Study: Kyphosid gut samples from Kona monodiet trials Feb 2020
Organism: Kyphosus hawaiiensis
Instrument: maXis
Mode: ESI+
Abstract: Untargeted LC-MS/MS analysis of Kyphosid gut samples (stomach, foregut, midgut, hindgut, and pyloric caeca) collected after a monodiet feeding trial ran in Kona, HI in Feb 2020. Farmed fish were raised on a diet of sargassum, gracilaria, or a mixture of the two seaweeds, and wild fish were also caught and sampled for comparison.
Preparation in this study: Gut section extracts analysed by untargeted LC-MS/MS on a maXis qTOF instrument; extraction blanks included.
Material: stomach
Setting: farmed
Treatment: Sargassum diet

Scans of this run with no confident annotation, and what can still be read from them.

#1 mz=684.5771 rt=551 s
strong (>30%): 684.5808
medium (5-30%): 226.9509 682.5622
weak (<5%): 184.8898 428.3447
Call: Likely inorganic or metal-containing ion.

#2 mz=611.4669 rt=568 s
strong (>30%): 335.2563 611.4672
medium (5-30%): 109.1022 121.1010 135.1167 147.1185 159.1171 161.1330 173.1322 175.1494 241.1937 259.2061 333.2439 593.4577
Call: Composition C39H63O5+; not identified further.
Assigned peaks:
  109.1022 = C8H13+
  121.1010 = C9H13+
  135.1167 = C10H15+
  159.1171 = C12H15+
  161.1330 = C12H17+
  173.1322 = C13H17+
  175.1494 = C13H19+
  259.2061 = C18H27O+
  333.2439 = C21H33O3+
  593.4577 = C39H61O4+ loss of H2O
  611.4672 = precursor

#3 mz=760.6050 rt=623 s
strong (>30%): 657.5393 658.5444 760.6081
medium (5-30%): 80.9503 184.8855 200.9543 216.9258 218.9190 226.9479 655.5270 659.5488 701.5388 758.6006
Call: Ion formula probably C44H83NNaO7+. Another ion of the same compound would help confirm this.

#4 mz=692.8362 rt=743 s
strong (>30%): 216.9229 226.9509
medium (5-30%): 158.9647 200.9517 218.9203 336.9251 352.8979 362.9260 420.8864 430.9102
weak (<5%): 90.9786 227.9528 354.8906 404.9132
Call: Likely inorganic or metal-containing ion.

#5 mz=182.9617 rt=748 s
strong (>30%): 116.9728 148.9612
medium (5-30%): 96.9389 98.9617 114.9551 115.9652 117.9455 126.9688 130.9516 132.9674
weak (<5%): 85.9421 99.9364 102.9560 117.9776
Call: Likely inorganic or metal-containing ion.
